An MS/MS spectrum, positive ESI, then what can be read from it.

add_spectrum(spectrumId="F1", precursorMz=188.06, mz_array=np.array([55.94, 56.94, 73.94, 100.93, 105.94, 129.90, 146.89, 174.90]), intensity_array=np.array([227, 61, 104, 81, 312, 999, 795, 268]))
Likely inorganic or metal-containing ion. A better scan would help confirm this. Confidence 0.78. Retention time: 10.3 min.

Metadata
MS platform: ABI Sciex 5600 TripleTOF
Study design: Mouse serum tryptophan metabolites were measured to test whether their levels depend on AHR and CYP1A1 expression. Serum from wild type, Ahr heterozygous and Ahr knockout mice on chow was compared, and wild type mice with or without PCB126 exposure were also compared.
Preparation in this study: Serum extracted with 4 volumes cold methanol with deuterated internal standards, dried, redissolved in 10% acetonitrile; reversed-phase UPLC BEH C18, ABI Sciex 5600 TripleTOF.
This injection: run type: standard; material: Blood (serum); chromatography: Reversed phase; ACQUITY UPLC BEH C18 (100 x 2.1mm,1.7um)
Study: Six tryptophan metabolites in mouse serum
